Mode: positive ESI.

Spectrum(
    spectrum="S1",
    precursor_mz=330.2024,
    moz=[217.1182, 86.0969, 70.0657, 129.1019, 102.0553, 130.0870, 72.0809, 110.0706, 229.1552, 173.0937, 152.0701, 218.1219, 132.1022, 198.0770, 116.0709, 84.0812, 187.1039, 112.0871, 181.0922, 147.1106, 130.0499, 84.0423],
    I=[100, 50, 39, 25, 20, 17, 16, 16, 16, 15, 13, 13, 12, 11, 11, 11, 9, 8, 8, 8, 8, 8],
    annotation=["C9H17N2O4+", "C5H12N+", "C4H8N+", "C6H13N2O+", "C4H8NO2+", "C6H12NO2+", "C4H10N+", "C5H8N3+", "C11H21N2O3+", "", "C8H10NO2+", "", "C6H14NO2+", "C9H12NO4+", "C5H10NO2+", "C5H10N+", "", "C5H10N3+", "", "", "C5H8NO3+", ""]
)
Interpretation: Likely formula C15H27N3O5 ([M+H]+, ion C15H28N3O5+). Class: Carboxylic acids and derivatives. This scan alone may not settle the call. Eluted at 170 s.

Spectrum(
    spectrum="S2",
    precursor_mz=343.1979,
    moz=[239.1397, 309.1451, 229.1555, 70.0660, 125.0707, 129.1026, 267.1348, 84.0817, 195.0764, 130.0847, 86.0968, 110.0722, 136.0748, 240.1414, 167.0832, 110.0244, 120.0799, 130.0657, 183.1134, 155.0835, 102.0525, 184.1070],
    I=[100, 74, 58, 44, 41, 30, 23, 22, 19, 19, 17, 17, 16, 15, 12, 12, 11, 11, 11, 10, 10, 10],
    annotation=["C12H19N2O3+", "", "C11H21N2O3+", "C4H8N+", "C6H9N2O+", "C6H13N2O+", "C13H19N2O4+ (C2H8N2O lost)", "C5H10N+", "C9H11N2O3+", "", "C5H12N+", "C5H8N3+", "C6H8N4+•", "", "", "C5H4NO2+", "", "C9H8N+", "C9H15N2O2+", "", "", ""]
)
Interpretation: Likely formula C15H26N4O5 ([M+H]+, ion C15H27N4O5+). Eluted at 168 s.

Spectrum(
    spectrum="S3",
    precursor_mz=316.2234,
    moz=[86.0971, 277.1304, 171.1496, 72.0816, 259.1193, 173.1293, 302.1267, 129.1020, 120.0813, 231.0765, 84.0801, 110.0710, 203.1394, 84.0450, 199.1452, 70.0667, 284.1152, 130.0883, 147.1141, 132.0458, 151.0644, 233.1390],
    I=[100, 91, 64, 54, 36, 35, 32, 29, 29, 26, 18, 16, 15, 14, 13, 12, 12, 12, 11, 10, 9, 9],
    annotation=["C5H12N+", "", "C9H19N2O+", "C4H10N+", "", "C8H17N2O2+", "", "C6H13N2O+", "C8H10N+", "", "C5H10N+", "C5H8N3+", "C9H19N2O3+", "C4H6NO+", "C10H19N2O2+", "", "", "", "C6H15N2O2+", "", "", ""]
)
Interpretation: Likely formula C15H29N3O4 ([M+H]+, ion C15H30N3O4+). Eluted at 181 s.

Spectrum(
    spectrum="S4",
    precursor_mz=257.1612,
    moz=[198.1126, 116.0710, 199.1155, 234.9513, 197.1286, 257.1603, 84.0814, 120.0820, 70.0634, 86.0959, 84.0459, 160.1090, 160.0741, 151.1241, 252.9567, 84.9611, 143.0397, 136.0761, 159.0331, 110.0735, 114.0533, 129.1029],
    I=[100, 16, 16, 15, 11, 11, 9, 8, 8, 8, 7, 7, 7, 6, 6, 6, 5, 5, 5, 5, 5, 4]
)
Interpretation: Fragments with one fitting formula: 136.0761 C8H10NO+, 116.0710 C5H10NO2+, 84.0814 C5H10N+. Tentative formulas, best first: C11H21N4O3+ (47% of fragment height). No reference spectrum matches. Eluted at 157 s.

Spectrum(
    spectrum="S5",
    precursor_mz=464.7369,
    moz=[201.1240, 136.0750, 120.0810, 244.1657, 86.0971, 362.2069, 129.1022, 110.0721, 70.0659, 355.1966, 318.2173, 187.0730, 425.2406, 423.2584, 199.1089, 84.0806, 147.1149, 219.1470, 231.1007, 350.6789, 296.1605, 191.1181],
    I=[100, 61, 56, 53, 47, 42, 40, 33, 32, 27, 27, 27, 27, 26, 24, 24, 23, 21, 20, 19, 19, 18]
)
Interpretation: Fragments with one fitting formula: 120.0810 C8H10N+, 86.0971 C5H12N+, 84.0806 C5H10N+, 70.0659 C4H8N+. Possible markers: 120.0810 (phenylalanine immonium), 86.0971 (leucine or isoleucine immonium), 84.0806 (lysine or pipecolate immonium). Formula: undetermined. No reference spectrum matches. Eluted at 181 s.

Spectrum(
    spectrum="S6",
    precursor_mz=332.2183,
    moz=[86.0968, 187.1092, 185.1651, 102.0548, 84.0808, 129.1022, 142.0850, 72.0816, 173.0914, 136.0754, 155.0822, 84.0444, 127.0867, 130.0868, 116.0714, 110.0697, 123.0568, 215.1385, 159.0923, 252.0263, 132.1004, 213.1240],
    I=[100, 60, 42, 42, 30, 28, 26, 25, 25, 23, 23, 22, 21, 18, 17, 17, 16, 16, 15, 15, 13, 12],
    annotation=["C5H12N+", "C8H15N2O3+", "C10H21N2O+", "C4H8NO2+", "C5H10N+", "C6H13N2O+", "", "C4H10N+", "", "C8H10NO+", "C7H11N2O2+", "C4H6NO+", "C6H11N2O+", "C6H12NO2+", "C5H10NO2+", "", "", "", "C10H11N2+", "", "", "C10H17N2O3+"]
)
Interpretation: Likely formula C15H29N3O5 ([M+H]+, ion C15H30N3O5+). This scan alone may not settle the call. Eluted at 163 s.

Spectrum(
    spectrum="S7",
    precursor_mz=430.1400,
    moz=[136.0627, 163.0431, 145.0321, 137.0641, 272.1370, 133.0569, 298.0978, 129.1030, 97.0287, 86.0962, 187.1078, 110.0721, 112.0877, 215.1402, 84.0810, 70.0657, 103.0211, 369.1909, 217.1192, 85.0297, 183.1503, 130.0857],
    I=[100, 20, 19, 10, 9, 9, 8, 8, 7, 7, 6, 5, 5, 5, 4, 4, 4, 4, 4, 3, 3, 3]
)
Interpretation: Fragments with one fitting formula: 129.1030 C6H13N2O+, 97.0287 C5H5O2+, 86.0962 C5H12N+. Tentative formulas, best first: C16H24N5O7S+ (89% of fragment height). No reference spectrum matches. Eluted at 174 s.

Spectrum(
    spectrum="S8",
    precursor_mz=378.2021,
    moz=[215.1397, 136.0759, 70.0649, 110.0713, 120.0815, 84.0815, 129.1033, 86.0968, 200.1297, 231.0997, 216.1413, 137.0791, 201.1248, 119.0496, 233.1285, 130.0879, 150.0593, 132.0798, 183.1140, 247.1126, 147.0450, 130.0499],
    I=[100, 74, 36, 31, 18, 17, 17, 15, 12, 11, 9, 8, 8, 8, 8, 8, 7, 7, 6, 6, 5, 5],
    annotation=["C10H19N2O3+", "C8H10NO+", "C4H8N+", "C5H8N3+", "C8H10N+", "C5H10N+", "C6H13N2O+", "C5H12N+", "C10H18NO3+", "", "", "", "C9H17N2O3+", "C8H7O+", "C13H17N2O2+", "", "", "", "C9H15N2O2+", "C18H15O+", "C9H7O2+", "C5H8NO3+"]
)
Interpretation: [M+H]+ of C19H27N3O5; probably Tyr-Pro-Val, CC(C)C(NC(=O)C1CCCN1C(=O)C(N)Cc1ccc(O)cc1)C(=O)O or a near isomer. Eluted at 185 s.
Structure candidates for C19H27N3O5 [M+H]+, most likely first: Tyr-Pro-Val, CC(C)C(NC(=O)C1CCCN1C(=O)C(N)Cc1ccc(O)cc1)C(=O)O, p=73%; other, p=27%

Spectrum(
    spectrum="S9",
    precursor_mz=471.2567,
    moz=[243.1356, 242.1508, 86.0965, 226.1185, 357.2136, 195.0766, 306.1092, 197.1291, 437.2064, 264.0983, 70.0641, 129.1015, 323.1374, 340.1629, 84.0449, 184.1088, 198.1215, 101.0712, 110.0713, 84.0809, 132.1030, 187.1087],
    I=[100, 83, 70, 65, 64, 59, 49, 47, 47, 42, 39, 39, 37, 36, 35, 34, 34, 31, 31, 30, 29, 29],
    annotation=["", "C11H20N3O3+", "C5H12N+", "C10H16N3O3+", "C16H29N4O5+", "C9H11N2O3+", "", "C10H17N2O2+", "", "C12H14N3O4+", "", "", "", "C14H22N5O5+", "C4H6NO+", "C8H14N3O2+", "", "C4H9N2O+", "C5H8N3+", "C5H10N+", "C6H14NO2+", "C8H15N2O3+"]
)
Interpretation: Likely formula C20H34N6O7 ([M+H]+, ion C20H35N6O7+). Eluted at 184 s.
Structure candidates for C20H34N6O7 [M+H]+, most likely first: CC(C)CC(NC(=O)C(CCC(N)=O)NC(=O)C1CCCN1C(=O)C(N)CC(N)=O)C(=O)O (in silico), p=12%; CCC(C)C(NC(=O)C(CCC(N)=O)NC(=O)C1CCCN1C(=O)C(N)CC(N)=O)C(=O)O (in silico), p=7%; other, p=81%

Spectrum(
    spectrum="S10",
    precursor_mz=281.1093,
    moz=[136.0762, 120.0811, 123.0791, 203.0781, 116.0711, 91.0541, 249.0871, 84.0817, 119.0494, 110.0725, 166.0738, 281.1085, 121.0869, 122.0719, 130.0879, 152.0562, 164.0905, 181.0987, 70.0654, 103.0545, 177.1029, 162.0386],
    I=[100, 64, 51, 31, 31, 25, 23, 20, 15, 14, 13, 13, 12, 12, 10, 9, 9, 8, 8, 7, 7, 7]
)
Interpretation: Fragments with one fitting formula: 122.0719 C6H8N3+, 120.0811 C8H10N+, 103.0545 C8H7+, 91.0541 C7H7+, 84.0817 C5H10N+, 70.0654 C4H8N+. Possible markers: 120.0811 (phenylalanine immonium), 91.0541 (benzyl or tropylium), 84.0817 (lysine or pipecolate immonium). Formula: undetermined. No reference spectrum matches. Eluted at 153 s.

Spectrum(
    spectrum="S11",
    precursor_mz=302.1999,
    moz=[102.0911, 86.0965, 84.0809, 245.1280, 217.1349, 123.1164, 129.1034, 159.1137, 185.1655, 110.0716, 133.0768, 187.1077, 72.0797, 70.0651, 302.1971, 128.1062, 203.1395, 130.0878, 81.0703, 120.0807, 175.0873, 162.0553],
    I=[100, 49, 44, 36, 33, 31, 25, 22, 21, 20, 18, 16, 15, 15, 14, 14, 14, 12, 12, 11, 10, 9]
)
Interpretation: Fragments with one fitting formula: 133.0768 C8H9N2+, 110.0716 C5H8N3+, 86.0965 C5H12N+, 84.0809 C5H10N+, 81.0703 C6H9+, 70.0651 C4H8N+. Possible markers: 110.0716 (histidine immonium), 86.0965 (leucine or isoleucine immonium), 84.0809 (lysine or pipecolate immonium). Formula: undetermined. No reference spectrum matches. Eluted at 161 s.

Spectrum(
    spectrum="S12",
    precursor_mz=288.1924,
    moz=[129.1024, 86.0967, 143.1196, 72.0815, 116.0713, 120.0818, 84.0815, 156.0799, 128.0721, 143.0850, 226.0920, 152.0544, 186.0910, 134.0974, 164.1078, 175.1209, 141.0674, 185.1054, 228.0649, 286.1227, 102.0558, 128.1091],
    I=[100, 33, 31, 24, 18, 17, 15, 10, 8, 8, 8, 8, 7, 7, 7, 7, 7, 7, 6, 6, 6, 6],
    annotation=["C6H13N2O+", "C5H12N+", "", "C4H10N+", "C5H10NO2+", "C8H10N+", "C5H10N+", "", "", "", "", "", "", "C9H12N+", "C10H14NO+", "", "", "", "", "", "C4H8NO2+", ""]
)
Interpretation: Ion formula probably C13H26N3O4+. Class: Carboxylic acids and derivatives. Eluted at 185 s.
Structure candidates for C13H25N3O4 [M+H]+, most likely first: Gly-Ile-Val, CCC(C)C(NC(=O)CN)C(=O)NC(C(=O)O)C(C)C, p=16%; Gly-Val-Leu, CC(C)CC(NC(=O)C(NC(=O)CN)C(C)C)C(=O)O, p=7%; Gly-Val-Ile, CCC(C)C(NC(=O)C(NC(=O)CN)C(C)C)C(=O)O, p=6%; Gly-Leu-Val, CC(C)CC(NC(=O)CN)C(=O)NC(C(=O)O)C(C)C, p=4%; other, p=67%

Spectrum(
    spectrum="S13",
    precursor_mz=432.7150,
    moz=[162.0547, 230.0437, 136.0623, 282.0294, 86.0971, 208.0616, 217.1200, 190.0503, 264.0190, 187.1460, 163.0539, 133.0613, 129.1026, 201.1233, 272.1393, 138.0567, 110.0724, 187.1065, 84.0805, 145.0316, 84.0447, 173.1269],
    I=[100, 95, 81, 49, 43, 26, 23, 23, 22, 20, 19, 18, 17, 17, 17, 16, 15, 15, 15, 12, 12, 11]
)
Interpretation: Fragments with one fitting formula: 136.0623 C5H6N5+, 129.1026 C6H13N2O+, 86.0971 C5H12N+, 84.0805 C5H10N+, 84.0447 C4H6NO+. Possible markers: 136.0623 (protonated adenine), 86.0971 (leucine or isoleucine immonium). Formula: undetermined. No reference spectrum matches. Eluted at 176 s.

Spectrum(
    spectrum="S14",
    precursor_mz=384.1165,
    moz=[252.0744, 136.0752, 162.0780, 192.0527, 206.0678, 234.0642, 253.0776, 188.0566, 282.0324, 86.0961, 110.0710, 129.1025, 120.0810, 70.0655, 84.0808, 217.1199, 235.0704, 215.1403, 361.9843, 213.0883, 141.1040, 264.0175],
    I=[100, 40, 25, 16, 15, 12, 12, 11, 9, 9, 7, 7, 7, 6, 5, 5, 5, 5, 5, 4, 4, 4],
    annotation=["C9H10N5O4+ (piece *n1cnc2c(NC(CC(=O)O)C(=O)O)ncnc21)", "C8H10NO+", "C7H8N5+", "C7H6N5O2+", "C8H8N5O2+", "C11H10N2O4+•", "", "", "", "C5H12N+", "C5H8N3+", "C6H13N2O+", "C8H10N+", "C4H8N+", "C5H10N+", "", "", "", "", "C9H13N2O4+", "", ""]
)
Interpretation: Likely S-N6-succinyladenosine, O=C(O)CC(Nc1ncnc2c1ncn2C1OC(CO)C(O)C1O)C(=O)O (C14H17N5O8, [M+H]+). Class: Purine nucleosides. Eluted at 158 s.
Structure candidates for C14H17N5O8 [M+H]+, most likely first: S-N6-succinyladenosine, O=C(O)CC(Nc1ncnc2c1ncn2C1OC(CO)C(O)C1O)C(=O)O, p=89%; other, p=11%

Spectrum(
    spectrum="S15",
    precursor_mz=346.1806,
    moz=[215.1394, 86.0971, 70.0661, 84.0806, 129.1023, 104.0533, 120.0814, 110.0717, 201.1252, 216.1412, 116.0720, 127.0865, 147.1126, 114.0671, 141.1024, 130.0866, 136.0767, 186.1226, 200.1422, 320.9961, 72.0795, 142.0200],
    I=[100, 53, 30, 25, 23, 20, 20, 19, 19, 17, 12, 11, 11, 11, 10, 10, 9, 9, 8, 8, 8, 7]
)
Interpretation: Fragments with one fitting formula: 147.1126 C6H15N2O2+, 141.1024 C7H13N2O+, 136.0767 C8H10NO+, 130.0866 C6H12NO2+, 120.0814 C8H10N+, 110.0717 C5H8N3+, 86.0971 C5H12N+, 84.0806 C5H10N+. Possible markers: 120.0814 (phenylalanine immonium), 110.0717 (histidine immonium), 86.0971 (leucine or isoleucine immonium). Formula: undetermined. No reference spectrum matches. Eluted at 184 s.

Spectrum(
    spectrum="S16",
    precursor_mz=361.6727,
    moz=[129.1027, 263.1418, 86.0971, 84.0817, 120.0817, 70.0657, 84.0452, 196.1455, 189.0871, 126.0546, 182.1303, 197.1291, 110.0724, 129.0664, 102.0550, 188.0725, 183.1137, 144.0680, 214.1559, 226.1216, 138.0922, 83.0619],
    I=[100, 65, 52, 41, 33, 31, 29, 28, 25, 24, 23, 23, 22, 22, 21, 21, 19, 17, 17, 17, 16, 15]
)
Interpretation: Fragments with one fitting formula: 138.0922 C8H12NO+, 129.1027 C6H13N2O+, 129.0664 C5H9N2O2+, 120.0817 C8H10N+, 102.0550 C4H8NO2+, 86.0971 C5H12N+, 84.0452 C4H6NO+, 70.0657 C4H8N+. Possible markers: 120.0817 (phenylalanine immonium), 86.0971 (leucine or isoleucine immonium), 84.0452 (glutamate or glutamine fragment). Formula: undetermined. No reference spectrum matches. Eluted at 181 s.

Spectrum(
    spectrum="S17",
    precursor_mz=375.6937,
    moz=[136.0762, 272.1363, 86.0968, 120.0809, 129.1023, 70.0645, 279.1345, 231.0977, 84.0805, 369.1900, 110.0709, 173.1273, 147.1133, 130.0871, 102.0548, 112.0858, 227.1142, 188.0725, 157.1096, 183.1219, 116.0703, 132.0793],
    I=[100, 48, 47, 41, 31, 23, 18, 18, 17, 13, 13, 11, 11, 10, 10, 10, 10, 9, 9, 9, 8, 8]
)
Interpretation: Fragments with one fitting formula: 147.1133 C6H15N2O2+, 136.0762 C8H10NO+, 130.0871 C6H12NO2+, 120.0809 C8H10N+, 116.0703 C5H10NO2+, 102.0548 C4H8NO2+, 86.0968 C5H12N+, 84.0805 C5H10N+. Possible markers: 136.0762 (tyrosine immonium), 120.0809 (phenylalanine immonium), 86.0968 (leucine or isoleucine immonium). Formula: undetermined. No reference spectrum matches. Eluted at 179 s.

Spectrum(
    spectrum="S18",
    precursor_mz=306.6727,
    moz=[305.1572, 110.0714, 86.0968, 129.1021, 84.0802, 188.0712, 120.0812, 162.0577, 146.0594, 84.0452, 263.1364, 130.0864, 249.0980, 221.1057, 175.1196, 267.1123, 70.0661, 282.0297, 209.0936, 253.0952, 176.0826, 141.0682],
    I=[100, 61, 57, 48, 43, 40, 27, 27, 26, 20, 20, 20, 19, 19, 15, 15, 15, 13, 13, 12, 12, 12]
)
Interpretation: Fragments with one fitting formula: 86.0968 C5H12N+, 84.0452 C4H6NO+. Possible markers: 86.0968 (leucine or isoleucine immonium), 84.0452 (glutamate or glutamine fragment). Formula: undetermined. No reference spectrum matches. Eluted at 180 s.

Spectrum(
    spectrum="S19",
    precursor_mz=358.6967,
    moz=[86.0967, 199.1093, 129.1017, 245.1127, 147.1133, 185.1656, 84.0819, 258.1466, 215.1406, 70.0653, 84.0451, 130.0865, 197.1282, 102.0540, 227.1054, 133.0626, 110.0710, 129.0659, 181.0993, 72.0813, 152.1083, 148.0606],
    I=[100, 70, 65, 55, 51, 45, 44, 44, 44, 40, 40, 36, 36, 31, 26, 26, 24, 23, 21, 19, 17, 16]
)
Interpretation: Fragments with one fitting formula: 147.1133 C6H15N2O2+, 130.0865 C6H12NO2+, 129.0659 C5H9N2O2+, 110.0710 C5H8N3+, 86.0967 C5H12N+, 84.0451 C4H6NO+, 72.0813 C4H10N+, 70.0653 C4H8N+. Possible markers: 110.0710 (histidine immonium), 86.0967 (leucine or isoleucine immonium), 84.0451 (glutamate or glutamine fragment). Formula: undetermined. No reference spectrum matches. Eluted at 163 s.

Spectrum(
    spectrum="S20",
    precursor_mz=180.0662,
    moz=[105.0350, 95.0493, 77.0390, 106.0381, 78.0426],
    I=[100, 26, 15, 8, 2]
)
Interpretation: The ion is C9H10NO3+. This scan alone may not settle the call. Eluted at 171 s.

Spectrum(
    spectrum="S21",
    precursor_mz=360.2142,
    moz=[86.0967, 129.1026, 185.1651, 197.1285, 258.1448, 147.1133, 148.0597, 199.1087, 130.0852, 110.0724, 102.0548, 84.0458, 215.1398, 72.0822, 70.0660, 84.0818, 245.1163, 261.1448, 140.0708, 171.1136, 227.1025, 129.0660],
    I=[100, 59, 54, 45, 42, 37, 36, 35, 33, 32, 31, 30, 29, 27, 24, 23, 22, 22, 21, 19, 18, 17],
    annotation=["C5H12N+", "C6H13N2O+", "C10H21N2O+", "C10H17N2O2+", "C11H20N3O4+", "C6H15N2O2+", "", "C9H15N2O3+", "", "C5H8N3+", "C4H8NO2+", "", "C10H19N2O3+", "", "C4H8N+", "C5H10N+", "C13H15N3O2+•", "C11H21N2O5+ (C5H9NO lost)", "C7H10NO2+", "C8H15N2O2+", "C10H15N2O4+", "C5H9N2O2+"]
)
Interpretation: Ion formula probably C16H30N3O6+. Eluted at 162 s.
Structure candidates for C16H29N3O6 [M+H]+, most likely first: Leu-Val-Glu, CC(C)CC(N)C(=O)NC(C(=O)NC(CCC(=O)O)C(=O)O)C(C)C, p=8%; Val-Leu-Glu, CC(C)CC(NC(=O)C(N)C(C)C)C(=O)NC(CCC(=O)O)C(=O)O, p=7%; Ile-Val-Glu, CCC(C)C(N)C(=O)NC(C(=O)NC(CCC(=O)O)C(=O)O)C(C)C, p=6%; Leu-Glu-Val, CC(C)CC(N)C(=O)NC(CCC(=O)O)C(=O)NC(C(=O)O)C(C)C, p=6%; Val-Ile-Glu, CCC(C)C(NC(=O)C(N)C(C)C)C(=O)NC(CCC(=O)O)C(=O)O, p=5%; other, p=68%

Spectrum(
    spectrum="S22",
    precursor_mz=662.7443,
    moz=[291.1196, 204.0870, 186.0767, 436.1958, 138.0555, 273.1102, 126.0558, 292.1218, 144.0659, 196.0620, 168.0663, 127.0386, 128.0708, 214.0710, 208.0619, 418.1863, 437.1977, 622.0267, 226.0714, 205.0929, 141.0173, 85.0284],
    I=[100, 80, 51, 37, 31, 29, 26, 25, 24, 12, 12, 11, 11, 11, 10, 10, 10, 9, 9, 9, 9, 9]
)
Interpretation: Fragments with one fitting formula: 168.0663 C8H10NO3+, 144.0659 C6H10NO3+, 138.0555 C7H8NO2+, 128.0708 C6H10NO2+, 126.0558 C6H8NO2+, 85.0284 C4H5O2+. Formula: undetermined. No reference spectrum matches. Eluted at 153 s.

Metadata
Species: Mus musculus
Mass spectrometer: maXis
Preparation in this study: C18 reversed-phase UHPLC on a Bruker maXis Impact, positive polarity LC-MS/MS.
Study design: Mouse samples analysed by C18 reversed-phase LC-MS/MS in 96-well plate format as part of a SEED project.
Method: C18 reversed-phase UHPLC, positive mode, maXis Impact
Title: SEED - select analysis files
Repository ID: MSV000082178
